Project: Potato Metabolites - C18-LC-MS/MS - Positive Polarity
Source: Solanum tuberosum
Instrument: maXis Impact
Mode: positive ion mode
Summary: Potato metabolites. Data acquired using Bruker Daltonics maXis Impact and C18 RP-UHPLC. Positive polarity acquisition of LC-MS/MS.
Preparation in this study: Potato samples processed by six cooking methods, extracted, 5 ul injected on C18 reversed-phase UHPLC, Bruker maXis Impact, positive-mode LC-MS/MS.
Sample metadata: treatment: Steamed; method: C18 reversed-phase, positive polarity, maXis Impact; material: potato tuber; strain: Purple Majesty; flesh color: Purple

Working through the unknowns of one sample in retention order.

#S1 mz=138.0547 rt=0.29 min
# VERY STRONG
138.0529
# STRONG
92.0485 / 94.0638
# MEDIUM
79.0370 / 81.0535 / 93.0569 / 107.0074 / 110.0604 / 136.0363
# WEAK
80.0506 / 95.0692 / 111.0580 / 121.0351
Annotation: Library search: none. Formula candidates: C7H8NO2+ (47% of fragment height). The first would be C7H7NO2 as [M+H]+. Assuming C7H8NO2+: fragments: 110.0604 C6H8NO+, 94.0638 C6H8N+, 92.0485 C6H6N+. Mass differences fit CO to 110.0604, CO2 to 94.0638, CH2O2 to 92.0485.

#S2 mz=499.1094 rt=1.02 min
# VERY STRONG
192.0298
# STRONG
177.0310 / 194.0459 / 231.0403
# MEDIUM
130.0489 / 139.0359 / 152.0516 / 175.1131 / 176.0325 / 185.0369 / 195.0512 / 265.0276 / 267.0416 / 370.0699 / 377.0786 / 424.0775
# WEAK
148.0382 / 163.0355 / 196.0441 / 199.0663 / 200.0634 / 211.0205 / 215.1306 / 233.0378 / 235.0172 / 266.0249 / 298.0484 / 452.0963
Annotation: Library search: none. No confident formula. Mass differences fit C2H5NO2 to 424.0775.

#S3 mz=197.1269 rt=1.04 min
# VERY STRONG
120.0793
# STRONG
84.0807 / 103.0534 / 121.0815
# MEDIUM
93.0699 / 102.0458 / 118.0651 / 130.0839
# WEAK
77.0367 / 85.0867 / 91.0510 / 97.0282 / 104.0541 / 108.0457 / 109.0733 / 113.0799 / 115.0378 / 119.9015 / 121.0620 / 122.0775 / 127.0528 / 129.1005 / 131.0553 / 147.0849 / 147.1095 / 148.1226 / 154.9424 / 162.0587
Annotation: Ion formula probably C10H17N2O2+. This scan alone may not settle the call.

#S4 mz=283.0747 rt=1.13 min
# VERY STRONG
139.0396 [C7H7O3+]
# STRONG
197.0364 [C8H9N2O2S+ loss of C4H6O2]
# MEDIUM
116.0711 [C5H10NO2+] / 123.0440 [C7H7O2+] / 151.0301 / 167.0340 [C8H7O4+]
# WEAK
82.9549 / 84.0505 / 94.0649 [C6H8N+] / 95.0452 / 98.0618 / 102.1076 / 111.0438 [C6H7O2+] / 118.0501 [C4H8NO3+] / 119.0595 [C7H7N2+] / 120.0678 / 140.0404 / 141.0413 / 153.0567 / 163.0403 / 170.9726 / 174.0306 / 185.0391 / 198.0403 / 199.0375 [C12H7O3+ loss of H8N2OS] / 236.0904 [C12H14NO4+ loss of HNS] / 237.0935 / 283.0733 [precursor]
Annotation: Ion formula probably C12H15N2O4S+.

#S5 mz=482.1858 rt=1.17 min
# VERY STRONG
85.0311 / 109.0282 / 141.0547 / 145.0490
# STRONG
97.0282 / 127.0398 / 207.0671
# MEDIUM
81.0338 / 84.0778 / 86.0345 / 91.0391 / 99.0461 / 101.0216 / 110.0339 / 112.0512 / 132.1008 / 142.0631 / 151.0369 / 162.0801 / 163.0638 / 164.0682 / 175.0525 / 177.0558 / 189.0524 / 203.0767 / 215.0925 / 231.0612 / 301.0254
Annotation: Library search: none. No confident formula. By mass alone: 91.0391 C3H7O3+.

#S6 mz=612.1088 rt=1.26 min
# VERY STRONG
112.0501 [C4H6N3O+]
# MEDIUM
161.0586 / 163.0399 / 290.0492
# WEAK
81.0314 / 95.0266 / 127.0454 / 128.0507 / 129.1013 [C6H13N2O+] / 136.0584 / 147.0569 / 150.0693 / 152.0554 / 158.1401 [C6H16N5+] / 167.0333 / 177.0310 / 178.0271 / 192.0761 / 227.0468 / 253.0027 / 277.0073 / 291.0867 / 305.0561 / 369.0558 / 451.0820 / 453.9582 [C12H10NO14P2+] / 462.0854 / 537.0039
Annotation: C19H28N5O14P2+; most likely C19H27N5O14P2 as [M+H]+. No structure assigned.
Ranked candidates for C19H27N5O14P2 [M+H]+: Cc1cn(C2CC(O)C(COP(=O)(O)OC3CC(n4ccc(N)nc4=O)OC3COP(=O)(O)O)O2)c(=O)[nH]c1=O: 0.14; Cc1cn(C2CC(O)C(COP(=O)(O)OP(=O)(O)OCC3OC(n4ccc(N)nc4=O)CC3O)O2)c(=O)[nH]c1=O: 0.09; Cc1cn(C2CC(OP(=O)(O)OCC3OC(n4ccc(N)nc4=O)CC3OP(=O)(O)O)C(CO)O2)c(=O)[nH]c1=O: 0.08; Cc1cn(C2CC(OP(=O)(O)OCC3OC(n4ccc(N)nc4=O)CC3O)C(COP(=O)(O)O)O2)c(=O)[nH]c1=O: 0.08; Cc1cn(C2CC(O)C(C(OP(=O)(O)O)C3CC(n4ccc(N)nc4=O)OC3COP(=O)(O)O)O2)c(=O)[nH]c1=O: 0.05; something else: 0.56

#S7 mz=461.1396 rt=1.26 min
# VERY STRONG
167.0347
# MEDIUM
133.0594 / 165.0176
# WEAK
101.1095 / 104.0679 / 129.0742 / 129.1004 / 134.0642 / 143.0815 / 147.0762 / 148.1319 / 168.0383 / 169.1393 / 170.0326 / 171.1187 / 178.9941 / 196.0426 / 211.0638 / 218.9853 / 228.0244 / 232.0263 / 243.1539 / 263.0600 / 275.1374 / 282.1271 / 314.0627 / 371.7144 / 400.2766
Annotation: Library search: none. Formula candidates: C18H25N2O12+ (75% of fragment height).

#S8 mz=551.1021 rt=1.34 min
# VERY STRONG
97.0283 [C5H5O2+] / 227.0666
# MEDIUM
113.0329 / 120.0657 [C4H10NO3+] / 123.0779 [C6H9N3+•] / 129.1005 / 242.0974 / 310.0343 / 333.1181 / 360.2193
# WEAK
83.0491 [C5H7O+] / 96.0091 / 133.0533 / 163.0587 / 186.1199 / 191.0409 [C4H7N4O5+] / 204.0701 / 209.0503 / 210.0744 / 226.1191 / 228.0720 / 229.0768 / 243.1014 / 274.0602 / 298.1757 / 334.1347 / 499.3129 / 531.2592
Annotation: C18H24N4O14P+; most likely C18H23N4O14P as [M+H]+. No structure assigned.
Ranked candidates for C18H23N4O14P [M+H]+: Uridylyl-(3',5')-uridine, O=c1ccn(C2OC(COP(=O)(O)OC3C(CO)OC(n4ccc(=O)[nH]c4=O)C3O)C(O)C2O)c(=O)[nH]1: 0.39; O=c1ccn(C2OC(COP(=O)(O)OC3C(O)C(CO)OC3n3ccc(=O)[nH]c3=O)C(O)C2O)c(=O)[nH]1: 0.12; O=c1ccn(C2OC(COP(=O)(O)OCC3OC(n4ccc(=O)[nH]c4=O)C(O)C3O)C(O)C2O)c(=O)[nH]1: 0.11; something else: 0.38

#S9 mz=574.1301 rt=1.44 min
# VERY STRONG
136.0615 [C5H6N5+]
# MEDIUM
97.0253 / 137.0641 / 227.0683
# WEAK
119.0324 / 574.1291 [precursor]
Annotation: [M+H]+ of C19H24N7O12P; a weak lead is Nc1ncnc2c1ncn2C1OC(CO)C(OP(=O)(O)OCC2OC(n3ccc(=O)[nH]c3=O)C(O)C2O)C1O or something close to it.
Ranked candidates for C19H24N7O12P [M+H]+: Nc1ncnc2c1ncn2C1OC(CO)C(OP(=O)(O)OCC2OC(n3ccc(=O)[nH]c3=O)C(O)C2O)C1O: 0.30; Nc1ncnc2c1ncn2C1OC(COP(=O)(O)OC2C(O)C(CO)OC2n2ccc(O)nc2=O)C(O)C1O: 0.19; Uridylyladenosine, Nc1ncnc2c1ncn2C1OC(COP(=O)(O)OC2C(CO)OC(n3ccc(=O)[nH]c3=O)C2O)C(O)C1O: 0.15; Nc1ncnc2c1ncn2C1OC(CO)C(O)C1OP(=O)(O)OCC1OC(n2ccc(=O)[nH]c2=O)C(O)C1O: 0.04; something else: 0.32

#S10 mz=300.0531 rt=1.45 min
# VERY STRONG
195.0110 [C9H7O3S+]
# MEDIUM
121.0108 [C7H5S+] / 149.0065 [C8H5OS+] / 164.9984 / 192.9914 / 196.0109
# WEAK
109.0076 / 111.0034 / 112.0491 / 118.0372 / 123.0801 [C8H11O+] / 133.0257 / 136.0632 / 138.0184 [C6H4NO3+] / 141.0001 [C6H5O2S+] / 148.8880 / 152.0563 [C4H10NO5+] / 167.0134 / 175.0289 / 176.0146 / 181.0298 / 185.1055 / 194.0260 [C9H8NO2S+] / 197.0062 / 199.9766 / 240.0327 [C10H10NO4S+ loss of C2H4O2] / 254.0699 / 255.0470
Annotation: Ion formula probably C12H14NO6S+. This scan alone may not settle the call.

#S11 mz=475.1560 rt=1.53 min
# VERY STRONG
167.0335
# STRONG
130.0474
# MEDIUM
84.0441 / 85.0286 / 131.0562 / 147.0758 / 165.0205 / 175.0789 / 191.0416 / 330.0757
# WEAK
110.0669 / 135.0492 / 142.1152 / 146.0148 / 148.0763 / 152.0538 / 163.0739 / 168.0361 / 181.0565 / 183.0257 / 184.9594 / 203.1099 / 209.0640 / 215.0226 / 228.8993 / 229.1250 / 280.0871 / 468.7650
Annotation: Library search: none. No confident formula. By mass alone: 147.0758 C5H11N2O3+, 85.0286 C4H5O2+, 84.0441 C4H6NO+.

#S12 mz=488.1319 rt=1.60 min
# VERY STRONG
139.0381 [C7H7O3+] / 162.0205 / 179.0478
# STRONG
181.0485 [C9H9O4+] / 233.0571 [C8H13N2O4S+]
# MEDIUM
111.0460 / 116.0196 / 130.0480 / 131.0584 / 166.0487 [C8H8NO3+] / 180.0481 [C9H10NOS+] / 296.2121 / 308.0887 / 415.1227 / 416.1145 [C16H22N3O8S+ loss of C3H4O2]
# WEAK
87.0964 / 142.0312 [C6H8NOS+] / 146.0267 [C5H8NO2S+] / 147.1052 / 170.0254 / 182.0542 / 201.0041 / 219.9840 / 234.0652 [C14H8N3O+] / 286.9790 / 290.0794 / 309.0907 / 328.0888
Annotation: C19H26N3O10S+; most likely C19H25N3O10S as [M+H]+. No structure assigned. This scan alone may not settle the call.
Ranked candidates for C19H25N3O10S [M+H]+: NC(CCC(=O)NC(CSC(CC(=O)O)c1ccc(O)c(O)c1)C(=O)NCC(=O)O)C(=O)O (in silico): 0.10; something else: 0.90

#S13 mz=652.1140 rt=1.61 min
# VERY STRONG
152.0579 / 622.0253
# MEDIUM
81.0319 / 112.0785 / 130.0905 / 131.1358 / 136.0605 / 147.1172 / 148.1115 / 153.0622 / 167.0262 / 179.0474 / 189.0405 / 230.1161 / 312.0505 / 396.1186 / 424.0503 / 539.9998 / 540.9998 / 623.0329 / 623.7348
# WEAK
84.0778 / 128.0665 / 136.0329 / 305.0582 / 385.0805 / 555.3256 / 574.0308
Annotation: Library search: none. No confident formula. By mass alone: 148.1115 C10H14N+, 147.1172 C11H15+.

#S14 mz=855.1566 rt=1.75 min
# VERY STRONG
112.0518
# STRONG
97.0284 [C5H5O2+] / 193.0474
# MEDIUM
113.0517 / 181.0544 / 208.0696 / 211.0524 / 226.0781 / 231.1714 / 247.0232 / 291.0247 / 301.0880 / 309.0329 / 324.0515 / 420.0834 / 421.0586 / 517.0916 / 519.0772 / 532.1040 / 533.9215 / 549.1509 / 597.0582 / 622.0292 / 726.1152 [C22H30N7O17P2+] / 728.1088 / 744.1165 / 745.1160 / 855.1459
Annotation: Ion formula probably C27H37N8O20P2+.
Ranked candidates for C27H36N8O20P2 [M+H]+: Nc1ccn(C2OC(COP(=O)(O)OC3C(COP(=O)(O)OC4C(CO)OC(n5ccc(=O)[nH]c5=O)C4O)OC(n4ccc(N)nc4=O)C3O)C(O)C2O)c(=O)n1: 0.39; Nc1ccn(C2OC(COP(=O)(O)OC3C(COP(=O)(O)OC4C(CO)OC(n5ccc(N)nc5=O)C4O)OC(n4ccc(=O)[nH]c4=O)C3O)C(O)C2O)c(=O)n1: 0.11; something else: 0.50

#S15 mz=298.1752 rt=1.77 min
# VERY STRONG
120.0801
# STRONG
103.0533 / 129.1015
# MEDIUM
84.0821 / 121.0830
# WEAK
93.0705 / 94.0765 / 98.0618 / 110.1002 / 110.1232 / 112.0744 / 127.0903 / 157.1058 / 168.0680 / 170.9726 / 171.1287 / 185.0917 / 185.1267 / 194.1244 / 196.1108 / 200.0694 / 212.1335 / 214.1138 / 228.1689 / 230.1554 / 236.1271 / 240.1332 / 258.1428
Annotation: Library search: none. Formula candidates: C14H24N3O4+ (56% of fragment height). By mass alone: 120.0801 C8H10N+.

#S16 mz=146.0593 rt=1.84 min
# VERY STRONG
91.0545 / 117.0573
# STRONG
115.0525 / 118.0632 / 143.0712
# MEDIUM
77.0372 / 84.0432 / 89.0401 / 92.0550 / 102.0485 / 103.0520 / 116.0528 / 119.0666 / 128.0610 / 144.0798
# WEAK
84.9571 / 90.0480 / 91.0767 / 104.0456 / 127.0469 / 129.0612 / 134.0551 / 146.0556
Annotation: The ion is C9H8NO+. Possibly formed in the source.

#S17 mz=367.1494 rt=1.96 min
# VERY STRONG
146.0592 [C9H8NO+] / 188.0701 [C11H10NO2+]
# STRONG
130.0650 [C9H8N+] / 132.0803 [C9H10N+] / 144.0791 / 147.0618 / 156.0815 [C11H10N+] / 183.0896 [C9H13NO3+•] / 229.0961 [C13H13N2O2+]
# MEDIUM
97.0276 [C5H5O2+] / 118.0622 / 127.0358 / 142.0632 / 154.0517 [C10H6N2+•] / 157.0851 / 158.0834 / 168.0797 [C12H10N+] / 170.0595 [C11H8NO+] / 184.0718 [C9H12O4+•] / 185.1067 [C12H13N2+] / 189.0747 / 198.0848 / 202.0854 [C12H12NO2+] / 218.0658 [C8H12NO6+] / 240.1022 [C15H14NO2+] / 303.1383 / 332.1145 [C17H18NO6+ loss of H2O + NH3] / 333.1079 [C16H17N2O6+ loss of CH6O]
Annotation: Tentatively 1-beta-D-Glucopyranosyl-L-tryptophan, NC(Cc1cn(C2OC(CO)C(O)C(O)C2O)c2ccccc12)C(=O)O (C17H22N2O7, [M+H]+). Likely class: Nucleoside and nucleotide analogues.
Ranked candidates for C17H22N2O7 [M+H]+: 1-beta-D-Glucopyranosyl-L-tryptophan, NC(Cc1cn(C2OC(CO)C(O)C(O)C2O)c2ccccc12)C(=O)O: 0.69; Tryptophan 2-C-mannoside, NC(Cc1c(C2OC(CO)C(O)C(O)C2O)[nH]c2ccccc12)C(=O)O: 0.09; something else: 0.22

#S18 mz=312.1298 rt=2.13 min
# VERY STRONG
180.0878 [C7H10N5O+]
# MEDIUM
110.0375 / 181.0894
# WEAK
84.0433 [C4H6NO+] / 85.0269 / 135.0311 / 137.0804 [C5H13O4+] / 153.0412 [C5H5N4O2+] / 163.0831 [C4H11N4O3+]
Annotation: [M+H]+ of C12H17N5O5; probably N2,N2-Dimethylguanosine, CN(C)c1nc2c(ncn2C2OC(CO)C(O)C2O)c(=O)[nH]1 or a near isomer. Likely class: Purine nucleosides.
Ranked candidates for C12H17N5O5 [M+H]+: N2,N2-Dimethylguanosine, CN(C)c1nc2c(ncn2C2OC(CO)C(O)C2O)c(=O)[nH]1: 0.41; something else: 0.59

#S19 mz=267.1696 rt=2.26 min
# VERY STRONG
137.0596 [C8H9O2+]
# MEDIUM
97.9674 / 98.0461 / 110.0711 / 116.0775 / 118.9745 / 125.0625 / 130.0476 / 136.0632 [C7H8N2O+•] / 138.0612 / 141.0034 / 155.0673 / 172.0588 / 179.0711 [C10H11O3+ loss of C4H12N2] / 206.9821 / 250.1423 [C14H20NO3+ loss of NH3]
# WEAK
98.0264 / 125.0424 / 131.0040 / 136.0428 / 145.1057 / 178.0698 / 182.9929 / 198.9686 / 200.0301 / 201.0438 / 224.9994 / 259.1375
Annotation: Ion formula probably C14H23N2O3+.
Ranked candidates for C14H22N2O3 [M+H]+: COc1cc(CCC(=O)NCCCCN)ccc1O: 0.10; something else: 0.90
